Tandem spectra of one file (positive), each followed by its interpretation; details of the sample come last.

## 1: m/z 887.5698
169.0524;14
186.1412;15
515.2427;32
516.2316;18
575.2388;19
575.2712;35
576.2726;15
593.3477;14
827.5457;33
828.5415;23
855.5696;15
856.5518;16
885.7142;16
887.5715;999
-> Ion formula probably C55H75N4O6+. A better scan would help confirm this. Elutes at 647 s.
Peak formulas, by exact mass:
  169.0524 = C11H7NO+•
  186.1412 = C14H18+•
  516.2316 = C33H30N3O3+
  575.2388 = C35H33N3O5+•
  593.3477 = C37H45N4O3+
  827.5457 = C53H71N4O4+ (C2H4O2 lost)
  828.5415 = C54H72N2O5+•
  856.5518 = C54H72N4O5+•
  887.5715 = precursor

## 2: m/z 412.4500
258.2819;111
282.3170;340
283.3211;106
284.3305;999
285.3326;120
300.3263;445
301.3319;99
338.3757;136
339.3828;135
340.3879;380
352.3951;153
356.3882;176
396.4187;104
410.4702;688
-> Ion formula probably C27H58NO+. A better scan would help confirm this. Elutes at 630 s.
Peak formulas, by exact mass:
  282.3170 = C19H40N+ (C8H18O lost)
  284.3305 = C19H42N+ (C8H16O lost)
  300.3263 = C19H42NO+ (C8H16 lost)
  352.3951 = C24H50N+ (C3H8O lost)
  356.3882 = C23H50NO+ (C4H8 lost)
  396.4187 = C26H54NO+ (CH4 lost)

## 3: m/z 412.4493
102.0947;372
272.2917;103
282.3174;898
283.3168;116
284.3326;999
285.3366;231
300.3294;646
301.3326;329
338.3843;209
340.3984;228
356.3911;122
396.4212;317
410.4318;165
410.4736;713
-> Ion formula probably C27H58NO+. A better scan would help confirm this. Elutes at 628 s.

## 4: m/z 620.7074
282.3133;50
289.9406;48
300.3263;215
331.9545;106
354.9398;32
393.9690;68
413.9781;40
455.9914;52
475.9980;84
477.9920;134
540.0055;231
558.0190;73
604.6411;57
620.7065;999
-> Likely inorganic or metal-containing ion. A better scan would help confirm this. Elutes at 642 s.

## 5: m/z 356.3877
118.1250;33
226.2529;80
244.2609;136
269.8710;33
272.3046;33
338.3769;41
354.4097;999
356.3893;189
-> Ion formula probably C23H50NO+. May be an in-source fragment. Much of the strong signal is not assigned to this ion. Elutes at 642 s.

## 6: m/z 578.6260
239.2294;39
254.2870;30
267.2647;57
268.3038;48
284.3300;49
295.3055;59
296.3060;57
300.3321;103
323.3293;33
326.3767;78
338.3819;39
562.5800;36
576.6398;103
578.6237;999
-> Ion formula probably C39H80NO+. A better scan would help confirm this. Elutes at 646 s.

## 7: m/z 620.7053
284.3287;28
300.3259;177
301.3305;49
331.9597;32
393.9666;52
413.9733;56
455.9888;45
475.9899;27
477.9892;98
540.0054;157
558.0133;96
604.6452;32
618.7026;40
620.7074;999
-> Likely inorganic or metal-containing ion. A better scan would help confirm this. Elutes at 639 s.

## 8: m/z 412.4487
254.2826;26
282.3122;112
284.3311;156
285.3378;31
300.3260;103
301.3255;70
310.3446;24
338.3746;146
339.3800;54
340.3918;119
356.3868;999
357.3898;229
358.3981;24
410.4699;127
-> Ion formula probably C27H58NO+. A better scan would help confirm this. Elutes at 636 s.

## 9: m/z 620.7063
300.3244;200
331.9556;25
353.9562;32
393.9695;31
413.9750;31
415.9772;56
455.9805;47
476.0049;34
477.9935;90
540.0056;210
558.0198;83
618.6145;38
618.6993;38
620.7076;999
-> Likely inorganic or metal-containing ion. A better scan would help confirm this. Elutes at 631 s.

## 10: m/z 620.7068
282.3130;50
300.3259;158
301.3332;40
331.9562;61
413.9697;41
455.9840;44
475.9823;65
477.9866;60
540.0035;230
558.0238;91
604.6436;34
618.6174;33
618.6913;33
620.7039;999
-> Likely inorganic or metal-containing ion. A better scan would help confirm this. Elutes at 641 s.

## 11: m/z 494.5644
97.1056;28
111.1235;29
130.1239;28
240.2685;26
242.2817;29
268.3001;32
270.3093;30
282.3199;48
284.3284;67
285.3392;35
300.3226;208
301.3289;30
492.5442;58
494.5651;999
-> Ion formula probably C34H72N+. Elutes at 644 s.

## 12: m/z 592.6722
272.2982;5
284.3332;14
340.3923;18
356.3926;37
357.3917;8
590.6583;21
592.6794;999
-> Ion formula probably C41H86N+. Elutes at 628 s.

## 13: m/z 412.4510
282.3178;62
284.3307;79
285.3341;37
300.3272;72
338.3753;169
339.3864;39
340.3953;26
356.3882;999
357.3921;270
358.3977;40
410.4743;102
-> The ion is C27H58NO+. A better scan would help confirm this. Elutes at 637 s.
Peak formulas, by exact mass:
  284.3307 = C19H42N+ (C8H16O lost)
  300.3272 = C19H42NO+ (C8H16 lost)
  356.3882 = C23H50NO+ (C4H8 lost)

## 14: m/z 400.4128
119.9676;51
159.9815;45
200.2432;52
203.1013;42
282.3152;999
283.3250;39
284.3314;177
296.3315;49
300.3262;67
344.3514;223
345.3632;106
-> Precursor loses C4H8 to 344.3514. Ranked ion formulas (unconfirmed): C25H54NO2+ 0.47. Elutes at 625 s.

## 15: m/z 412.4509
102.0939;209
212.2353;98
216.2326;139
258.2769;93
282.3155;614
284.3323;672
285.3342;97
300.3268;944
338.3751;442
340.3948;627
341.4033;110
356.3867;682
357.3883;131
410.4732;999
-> Ion formula probably C27H58NO+. A better scan would help confirm this. Elutes at 631 s.
Peak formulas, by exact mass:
  216.2326 = C13H30NO+ (C14H28 lost)
  282.3155 = C19H40N+ (C8H18O lost)
  284.3323 = C19H42N+ (C8H16O lost)
  300.3268 = C19H42NO+ (C8H16 lost)
  340.3948 = C23H50N+ (C4H8O lost)

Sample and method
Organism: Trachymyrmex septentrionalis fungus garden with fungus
Mass spectrometer: maXis
Sample metadata: material: fungus garden; method: C18 reverse phase, ESI positive, maXis Q-TOF; extract: dichloromethane-methanol 2:1; strain: JKS1884
Study: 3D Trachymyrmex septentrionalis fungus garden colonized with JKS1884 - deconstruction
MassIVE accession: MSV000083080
